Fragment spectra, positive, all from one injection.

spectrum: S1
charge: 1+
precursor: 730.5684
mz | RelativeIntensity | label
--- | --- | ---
59.0496 | 100 | C3H7O+
173.1537 | 24 | C10H21O2+
115.1117 | 16 | C7H15O+
117.0910 | 11 | C6H13O2+
57.0703 | 9 | C4H9+
89.0598 | 5 | C4H9O2+
447.3452 | 4 | 
101.0959 | 3 | 
133.0858 | 3 | 
73.0287 | 3 | 
87.0440 | 2 | 
57.0339 | 2 | 
175.1329 | 2 | 
231.1957 | 2 | 
71.0858 | 2 | 
100.0755 | 1 | 
115.0752 | 1 | 
94.0576 | 1 | 
ID: C37H80NO12+; most likely C37H76O12 as [M+NH4]+. No structure assigned. Class: Organooxygen compounds. It comes off at 316 s.
Possible structures for C37H76O12 [M+NH4]+ (probability): CCCCOCC(C)OCC(C)OCC(C)OCC(C)OCC(C)OCC(C)OCC(C)OCC(C)OCC(C)OCC(C)OCC(C)O, p=0.35; CCCCOC(C)COC(C)COC(C)COC(C)COC(C)COC(C)COC(C)COC(C)COC(C)COC(C)COC(C)CO, p=0.20; CCCCOCCCOCCCOCCCOCCCOCCCOCCCOCCCOCCCOCCCOCCCOCCCO, p=0.03; none of these, p=0.42

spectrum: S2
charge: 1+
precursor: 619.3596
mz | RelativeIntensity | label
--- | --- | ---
601.3489 | 100 | C36H50NaO6+
59.0496 | 61 | C3H7O+
255.0629 | 57 | C13H12NaO4+
270.0858 | 55 | C14H15NaO4+•
89.0599 | 48 | 
133.0856 | 30 | 
87.0442 | 24 | C4H7O2+
73.0287 | 21 | C3H5O2+
619.3596 | 19 | C36H52NaO7+ (precursor)
602.3531 | 18 | 
117.0909 | 17 | C6H13O2+
243.0624 | 17 | C12H12NaO4+
102.0678 | 7 | 
57.0341 | 6 | C3H5O+
115.0756 | 6 | C6H11O2+
177.1119 | 6 | 
95.0856 | 6 | C7H11+
109.1011 | 5 | C8H13+
308.6966 | 5 | 
67.0548 | 5 | C5H7+
58.0416 | 5 | 
256.0682 | 5 | 
545.3224 | 5 | C33H46NaO5+
124.0808 | 4 | 
80.9479 | 4 | 
57.0702 | 4 | C4H9+
80.0386 | 4 | 
ID: Best ion formula, uncertain: C36H52NaO7+. It comes off at 318 s.

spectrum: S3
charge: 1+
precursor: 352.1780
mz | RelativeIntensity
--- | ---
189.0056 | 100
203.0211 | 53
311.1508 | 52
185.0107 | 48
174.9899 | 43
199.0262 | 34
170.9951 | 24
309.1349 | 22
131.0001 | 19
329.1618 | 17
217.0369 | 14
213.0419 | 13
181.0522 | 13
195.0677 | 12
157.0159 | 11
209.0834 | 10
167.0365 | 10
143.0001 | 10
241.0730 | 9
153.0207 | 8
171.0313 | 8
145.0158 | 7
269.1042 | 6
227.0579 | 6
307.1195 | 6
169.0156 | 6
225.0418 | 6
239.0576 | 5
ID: Likely metal adduct ion. It comes off at 317 s.

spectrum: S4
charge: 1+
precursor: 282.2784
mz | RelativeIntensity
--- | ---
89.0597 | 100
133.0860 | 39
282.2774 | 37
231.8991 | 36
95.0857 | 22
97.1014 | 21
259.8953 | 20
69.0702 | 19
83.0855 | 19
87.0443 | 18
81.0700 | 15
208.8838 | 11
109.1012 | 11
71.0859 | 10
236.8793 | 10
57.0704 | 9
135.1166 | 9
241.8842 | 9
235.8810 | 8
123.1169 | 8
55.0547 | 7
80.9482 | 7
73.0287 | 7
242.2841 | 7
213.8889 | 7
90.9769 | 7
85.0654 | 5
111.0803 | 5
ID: The ion is C18H36NO+. A better scan would help confirm this. Some main peaks are unassigned, so the spectrum may be mixed. It comes off at 322 s.

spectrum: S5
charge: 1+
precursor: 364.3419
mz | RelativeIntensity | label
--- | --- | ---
75.0443 | 100 | C3H7O2+
57.0340 | 50 | C3H5O+
97.1012 | 43 | C7H13+
83.0857 | 30 | C6H11+
57.0704 | 28 | C4H9+
111.1168 | 27 | C8H15+
69.0701 | 25 | C5H9+
71.0858 | 16 | C5H11+
85.1013 | 10 | C6H13+
89.0596 | 9 | 
93.0547 | 9 | C3H9O3+
125.1324 | 8 | C9H17+
315.2885 | 8 | C19H39O3+
55.0547 | 8 | C4H7+
73.0286 | 6 | C3H5O2+
109.1011 | 6 | C8H13+
151.0963 | 6 | C6H15O4+
81.0701 | 5 | C6H9+
203.0531 | 4 | 
80.9480 | 3 | 
185.0425 | 3 | 
95.0853 | 2 | 
82.9447 | 2 | 
123.1162 | 2 | 
274.9500 | 2 | 
121.1012 | 2 | 
64.9776 | 1 | 
56.9638 | 1 | 
ID: Tentatively 1-O-(2R-methoxy-hexadecyl)-glycerol, CCCCCCCCCCCCCCC(COCC(O)CO)OC or a related isomer (C20H42O4, [M+NH4]+). It comes off at 320 s.
Possible structures for C20H42O4 [M+NH4]+ (probability): 1-O-(2R-methoxy-hexadecyl)-glycerol, CCCCCCCCCCCCCCC(COCC(O)CO)OC, p=0.52; 3-(1-methoxyhexadecoxy)propane-1,2-diol, CCCCCCCCCCCCCCCC(OC)OCC(O)CO, p=0.06; none of these, p=0.42

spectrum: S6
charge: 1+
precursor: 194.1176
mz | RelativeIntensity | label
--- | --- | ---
194.1174 | 100 | C11H16NO2+ (precursor)
135.0440 | 50 | C8H7O2+
58.0656 | 17 | C3H8N+
89.0598 | 8 | 
130.0165 | 7 | 
107.0490 | 3 | C7H7O+
129.0202 | 3 | 
133.0856 | 1 | 
136.0476 | 1 | 
135.0911 | 1 | 
135.1166 | 1 | 
151.0977 | 1 | 
138.0664 | 1 | 
125.9639 | 1 | 
112.9667 | 1 | 
152.0818 | 1 | 
102.0222 | 1 | 
152.1179 | 1 | 
148.0265 | 1 | 
130.9773 | 1 | 
167.0706 | 1 | 
155.9752 | 1 | 
153.0652 | 1 | 
ID: C11H16NO2+; most likely C11H16NO2 as [M]+. No structure assigned. It comes off at 316 s.
Possible structures for C11H16NO2 [M]+ (probability): (4-carboxyphenyl)methyl-trimethylazanium, C[N+](C)(C)Cc1ccc(C(=O)O)cc1, p=0.57; (3-carboxyphenyl)methyl-trimethylazanium, C[N+](C)(C)Cc1cccc(C(=O)O)c1, p=0.06; none of these, p=0.37

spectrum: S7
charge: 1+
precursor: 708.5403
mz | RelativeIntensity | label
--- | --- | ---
180.0866 | 100 | C6H14NO5+
162.0761 | 74 | C6H12NO4+
222.0972 | 57 | C8H16NO6+
708.5412 | 56 | C41H74NO8+ (precursor)
126.0550 | 40 | C6H8NO2+
60.0448 | 36 | C2H6NO+
95.0855 | 35 | C7H11+
59.0496 | 34 | C3H7O+
144.0655 | 28 | C6H10NO3+
81.0700 | 26 | C6H9+
109.1012 | 22 | C8H13+
89.0596 | 18 | 
149.1326 | 16 | C11H17+
98.0601 | 16 | C5H8NO+
121.1012 | 15 | C9H13+
123.1167 | 14 | C9H15+
137.1326 | 14 | C10H17+
163.1481 | 14 | C12H19+
135.1165 | 14 | C10H15+
191.1794 | 14 | C14H23+
204.0866 | 13 | C8H14NO5+
72.0445 | 12 | C3H6NO+
114.0552 | 11 | C5H8NO2+
107.0856 | 11 | C8H11+
690.5353 | 11 | 
87.0441 | 10 | C4H7O2+
73.0287 | 10 | C3H5O2+
201.1641 | 9 | C15H21+
ID: Likely Bacteriohopanetetrol carbapseudopentose ether, CC(CCC(O)C(O)C(O)COC1C(N)C(O)C(O)C1(O)CO)C1CCC2(C)C1CCC1(C)C2CCC2C3(C)CCCC(C)(C)C3CCC21C or a close isomer (C41H73NO8, [M+H]+). Class: Prenol lipids. It comes off at 321 s.
Possible structures for C41H73NO8 [M+H]+ (probability): Bacteriohopanetetrol carbapseudopentose ether, CC(CCC(O)C(O)C(O)COC1C(N)C(O)C(O)C1(O)CO)C1CCC2(C)C1CCC1(C)C2CCC2C3(C)CCCC(C)(C)C3CCC21C, p=0.42; Bacteriohopanetetrol glucosamine, CC(CCC(O)C(O)C(O)COC1OC(CO)C(O)C(O)C1N)C1CCC2(C)C1CCC1(C)C2CCC2C3(C)CCCC(C)(C)C3CCC21C, p=0.04; none of these, p=0.54

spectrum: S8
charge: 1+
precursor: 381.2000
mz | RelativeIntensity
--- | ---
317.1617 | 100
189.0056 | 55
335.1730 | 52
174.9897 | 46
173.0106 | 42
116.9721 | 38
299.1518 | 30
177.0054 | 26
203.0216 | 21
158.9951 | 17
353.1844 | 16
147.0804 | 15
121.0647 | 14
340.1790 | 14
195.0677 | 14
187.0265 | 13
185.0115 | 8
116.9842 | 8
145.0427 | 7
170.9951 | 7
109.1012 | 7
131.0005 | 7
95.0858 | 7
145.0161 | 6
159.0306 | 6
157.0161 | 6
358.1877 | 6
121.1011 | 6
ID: Small ions: 121.1011 C9H13+, 109.1012 C8H13+, 95.0858 C7H11+. It comes off at 322 s.

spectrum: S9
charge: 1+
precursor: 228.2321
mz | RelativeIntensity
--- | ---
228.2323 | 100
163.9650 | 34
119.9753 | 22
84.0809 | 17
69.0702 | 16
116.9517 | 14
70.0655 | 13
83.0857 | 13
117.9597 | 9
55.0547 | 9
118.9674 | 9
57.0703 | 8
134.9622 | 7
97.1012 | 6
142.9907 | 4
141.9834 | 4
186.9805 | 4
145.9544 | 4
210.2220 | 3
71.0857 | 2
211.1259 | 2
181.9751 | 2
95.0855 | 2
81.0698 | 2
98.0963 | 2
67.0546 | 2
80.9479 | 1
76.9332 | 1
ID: Best ion formula, uncertain: C14H30NO+. A better scan would help confirm this. It comes off at 322 s.

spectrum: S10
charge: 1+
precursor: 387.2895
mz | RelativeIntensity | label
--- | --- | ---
89.0597 | 100 | 
97.0649 | 61 | C6H9O+
109.0648 | 60 | C7H9O+
133.0857 | 58 | 
387.2886 | 52 | C25H39O3+ (precursor)
341.2367 | 36 | 
285.2106 | 20 | 
87.0445 | 19 | C4H7O2+
371.2280 | 17 | 
337.2545 | 16 | 
359.2477 | 16 | 
95.0858 | 10 | C7H11+
109.1014 | 10 | C8H13+
355.2657 | 10 | 
177.1131 | 10 | 
80.9482 | 8 | 
93.0703 | 7 | C7H9+
97.1012 | 7 | C7H13+
177.1273 | 6 | C12H17O+
116.9867 | 6 | 
149.0969 | 6 | C10H13O+
81.0700 | 6 | C6H9+
123.0807 | 5 | C8H11O+
67.0549 | 5 | C5H7+
147.1173 | 5 | C11H15+
71.0862 | 5 | C5H11+
57.0705 | 5 | C4H9+
82.9454 | 5 | 
ID: Best ion formula, uncertain: C25H39O3+. Class: Steroids and steroid derivatives. It comes off at 318 s.
Possible structures for C25H38O3 [M+H]+ (probability): testosterone 4-methylvalerate, CC(C)CCC(=O)OC1CCC2C3CCC4=CC(=O)CCC4(C)C3CCC12C, p=0.28; CC(CCCC(=O)O)C1CCC2C3CCC4=CC(=O)CCC4(C)C3CCC12C, p=0.16; Testosterone caproate, CCCCCC(=O)OC1CCC2C3CCC4=CC(=O)CCC4(C)C3CCC12C, p=0.06; COC(=O)CCC(C)C1CCC2C3CCC4=CC(=O)CCC4(C)C3CCC12C, p=0.05; CC(CC(C)C1CCC2C3CCC4=CC(=O)CCC4(C)C3CCC12C)C(=O)O, p=0.04; none of these, p=0.41

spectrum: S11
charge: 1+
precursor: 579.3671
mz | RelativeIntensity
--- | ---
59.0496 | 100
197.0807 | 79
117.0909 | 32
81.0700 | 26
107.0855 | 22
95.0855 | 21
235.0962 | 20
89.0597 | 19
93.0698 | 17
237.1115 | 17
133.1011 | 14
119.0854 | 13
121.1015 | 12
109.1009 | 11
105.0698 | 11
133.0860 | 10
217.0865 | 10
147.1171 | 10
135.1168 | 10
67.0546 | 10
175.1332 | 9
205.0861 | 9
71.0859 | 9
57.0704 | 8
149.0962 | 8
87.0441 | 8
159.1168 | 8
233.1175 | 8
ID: Small ions: 159.1168 C12H15+, 149.0962 C10H13O+, 147.1171 C11H15+, 135.1168 C10H15+, 133.1011 C10H13+, 133.0860 C6H13O3+, 121.1015 C9H13+, 119.0854 C9H11+, 109.1009 C8H13+, 107.0855 C8H11+, 105.0698 C8H9+, 95.0855 C7H11+, 93.0698 C7H9+, 89.0597 C4H9O2+, 87.0441 C4H7O2+, 81.0700 C6H9+, 71.0859 C5H11+, 67.0546 C5H7+, 59.0496 C3H7O+, 57.0704 C4H9+. Commonly read as 89.0597 (polyethylene glycol unit), though other structures fit. It comes off at 319 s.

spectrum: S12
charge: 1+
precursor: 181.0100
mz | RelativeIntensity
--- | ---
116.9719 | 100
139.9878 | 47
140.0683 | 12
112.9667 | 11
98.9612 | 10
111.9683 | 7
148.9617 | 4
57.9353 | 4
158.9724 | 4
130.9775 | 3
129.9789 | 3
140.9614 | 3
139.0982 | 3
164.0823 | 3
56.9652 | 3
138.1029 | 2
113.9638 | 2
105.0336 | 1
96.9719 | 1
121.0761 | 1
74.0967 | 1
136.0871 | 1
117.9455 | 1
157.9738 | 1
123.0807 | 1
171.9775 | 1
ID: Likely inorganic or metal-containing ion. It comes off at 319 s.

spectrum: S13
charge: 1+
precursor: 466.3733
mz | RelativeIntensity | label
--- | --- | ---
85.1013 | 100 | C6H13+
71.0858 | 90 | C5H11+
59.0496 | 72 | C3H7O+
57.0703 | 68 | C4H9+
117.0909 | 32 | C6H13O2+
117.0546 | 29 | C5H9O3+
99.1169 | 14 | C7H15+
141.1643 | 12 | C10H21+
195.1384 | 10 | C12H19O2+
87.0442 | 9 | C4H7O2+
89.0598 | 8 | 
425.2110 | 8 | 
447.3471 | 7 | 
103.0390 | 7 | C4H7O3+
101.0962 | 7 | C6H13O+
133.0854 | 5 | 
83.0856 | 4 | 
95.0857 | 3 | 
69.0702 | 3 | 
81.0702 | 3 | 
121.1017 | 2 | 
253.1276 | 2 | 
109.1013 | 2 | 
86.0967 | 2 | 
237.1096 | 2 | 
135.0652 | 2 | 
133.1006 | 2 | 
193.1076 | 2 | 
ID: C24H52NO7+; most likely C24H48O7 as [M+NH4]+. No structure assigned. It comes off at 319 s.

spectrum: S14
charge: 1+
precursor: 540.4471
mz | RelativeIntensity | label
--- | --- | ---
89.0598 | 100 | 
133.0859 | 62 | 
327.2015 | 28 | C14H31O8+
177.1122 | 16 | 
59.0496 | 5 | C3H7O+
447.3460 | 4 | 
57.0704 | 4 | 
71.0860 | 4 | 
85.1013 | 3 | 
87.0443 | 3 | 
239.1485 | 3 | 
221.1386 | 2 | 
90.9766 | 2 | 
283.2807 | 2 | 
117.0911 | 2 | 
95.0853 | 2 | 
81.0702 | 1 | 
109.1015 | 1 | 
90.0631 | 1 | 
73.0287 | 1 | 
73.0651 | 1 | 
328.2038 | 1 | 
283.1756 | 1 | 
131.0697 | 1 | 
80.9479 | 1 | 
101.0714 | 1 | 
107.0705 | 1 | 
ID: Tentatively CCCCCCCCCCCCCCOCCOCCOCCOCCOCCOCCOCCO or a related isomer (C28H58O8, [M+NH4]+). Class: Organooxygen compounds. It comes off at 321 s.
Possible structures for C28H58O8 [M+NH4]+ (probability): CCCCCCCCCCCCCCOCCOCCOCCOCCOCCOCCOCCO, p=0.60; none of these, p=0.40

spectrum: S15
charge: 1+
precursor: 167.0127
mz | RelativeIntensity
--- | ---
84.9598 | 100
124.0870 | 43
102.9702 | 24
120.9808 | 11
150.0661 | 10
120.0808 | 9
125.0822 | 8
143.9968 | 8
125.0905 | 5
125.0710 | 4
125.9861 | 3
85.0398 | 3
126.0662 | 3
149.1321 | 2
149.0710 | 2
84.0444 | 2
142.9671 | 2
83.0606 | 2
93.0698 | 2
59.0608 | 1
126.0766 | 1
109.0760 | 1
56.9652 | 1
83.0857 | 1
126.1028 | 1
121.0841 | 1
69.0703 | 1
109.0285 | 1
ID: Likely calcium adduct ion: CaC5H7N2O2+. It comes off at 317 s.

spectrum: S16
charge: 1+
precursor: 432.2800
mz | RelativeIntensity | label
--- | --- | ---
89.0597 | 100 | C4H9O2+ (*CCOCCO)
432.2800 | 74 | C18H42NO10+ (precursor)
133.0859 | 65 | C6H13O3+ (*CCOCCOCCO)
119.0859 | 14 | C9H11+
177.1126 | 14 | C8H17O4+ (*CCOCCOCCOCCO)
415.2554 | 14 | C18H39O10+
80.9482 | 13 | 
81.0701 | 5 | C6H9+
87.0444 | 4 | C4H7O2+
55.0549 | 4 | 
95.0856 | 3 | 
69.0703 | 3 | 
135.0813 | 3 | 
64.9780 | 3 | 
57.0707 | 3 | 
171.1481 | 3 | 
71.0859 | 3 | 
187.1501 | 3 | 
279.0232 | 3 | 
107.0857 | 3 | 
96.0892 | 2 | 
332.9773 | 2 | 
128.1073 | 2 | 
93.0702 | 2 | 
50.0669 | 2 | 
ID: [M+NH4]+ of C18H38O10, probably Nonaethylene glycol, OCCOCCOCCOCCOCCOCCOCCOCCOCCO. Class: Organooxygen compounds. It comes off at 320 s.
Possible structures for C18H38O10 [M+NH4]+ (probability): Nonaethylene glycol, OCCOCCOCCOCCOCCOCCOCCOCCOCCO, p=0.84; none of these, p=0.16

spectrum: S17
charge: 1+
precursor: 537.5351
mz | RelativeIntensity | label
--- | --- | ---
282.2784 | 100 | C18H36NO+
281.2947 | 28 | C18H37N2+
299.3052 | 19 | C18H39N2O+
71.0857 | 10 | C5H11+
59.0495 | 9 | C3H7O+
283.2826 | 8 | 
69.0700 | 7 | C5H9+
57.0703 | 7 | C4H9+
537.5355 | 5 | C34H69N2O2+ (precursor)
162.0223 | 5 | 
95.0857 | 4 | C7H11+
81.0699 | 3 | 
117.0914 | 3 | 
121.1011 | 2 | 
263.1412 | 2 | 
107.0857 | 2 | 
109.1013 | 1 | 
89.0598 | 1 | 
80.9480 | 1 | 
171.0806 | 1 | 
119.0858 | 1 | 
123.1169 | 1 | 
147.1167 | 1 | 
67.0547 | 1 | 
497.3610 | 1 | 
254.2491 | 1 | 
83.0857 | 1 | 
64.9779 | 1 | 
ID: Tentatively N-[2-(hexadecanoylamino)ethyl]hexadecanamide, CCCCCCCCCCCCCCCC(=O)NCCNC(=O)CCCCCCCCCCCCCCC or a related isomer (C34H68N2O2, [M+H]+). Class: Fatty Acyls. It comes off at 316 s.
Possible structures for C34H68N2O2 [M+H]+ (probability): N-[2-(hexadecanoylamino)ethyl]hexadecanamide, CCCCCCCCCCCCCCCC(=O)NCCNC(=O)CCCCCCCCCCCCCCC, p=0.69; 2-hexyl-N-[2-(2-hexyldecanoylamino)ethyl]decanamide, CCCCCCCCC(CCCCCC)C(=O)NCCNC(=O)C(CCCCCC)CCCCCCCC, p=0.04; none of these, p=0.27

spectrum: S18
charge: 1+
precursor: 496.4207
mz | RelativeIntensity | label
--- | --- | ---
89.0597 | 100 | 
133.0859 | 67 | 
283.1745 | 57 | C12H27O7+
71.0858 | 24 | C5H11+
177.1121 | 19 | 
59.0496 | 16 | C3H7O+
57.0703 | 13 | C4H9+
117.0910 | 6 | C6H13O2+
215.1268 | 4 | C11H19O4+
85.1013 | 4 | C6H13+
195.1227 | 4 | C8H19O5+
447.3469 | 4 | 
335.1852 | 4 | 
239.1486 | 4 | 
284.1778 | 3 | 
69.0703 | 3 | 
87.0442 | 3 | 
73.0287 | 3 | 
107.0704 | 3 | 
428.2265 | 2 | 
113.1324 | 2 | 
151.0968 | 1 | 
73.0651 | 1 | 
97.1012 | 1 | 
57.0340 | 1 | 
134.0893 | 1 | 
90.0632 | 1 | 
80.9480 | 1 | 
ID: C26H58NO7+; most likely C26H54O7 as [M+NH4]+. No structure assigned. It comes off at 322 s.
Possible structures for C26H54O7 [M+NH4]+ (probability): 3,6,9,12,15,18-Hexaoxadotriacontan-1-ol, CCCCCCCCCCCCCCOCCOCCOCCOCCOCCOCCO, p=0.30; CCCCCCCCCCCCC(C)OCCOCCOCCOCCOCCOCCO (in silico), p=0.07; none of these, p=0.63

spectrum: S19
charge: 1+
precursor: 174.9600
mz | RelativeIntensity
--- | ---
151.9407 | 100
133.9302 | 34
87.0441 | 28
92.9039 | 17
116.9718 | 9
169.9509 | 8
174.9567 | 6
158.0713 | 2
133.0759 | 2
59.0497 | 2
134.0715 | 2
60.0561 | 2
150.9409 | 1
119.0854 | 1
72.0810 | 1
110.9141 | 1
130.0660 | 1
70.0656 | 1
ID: Likely inorganic or metal-containing ion. It comes off at 317 s.

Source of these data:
Source given for the study: environmental samples
Acquired on: Q Exactive
Study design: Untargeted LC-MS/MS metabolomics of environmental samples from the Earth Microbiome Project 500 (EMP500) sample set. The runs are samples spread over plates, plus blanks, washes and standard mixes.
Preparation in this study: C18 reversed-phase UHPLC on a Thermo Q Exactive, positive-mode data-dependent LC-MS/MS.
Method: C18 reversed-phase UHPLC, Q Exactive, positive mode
Project: EMP 500 Metabolomics
MassIVE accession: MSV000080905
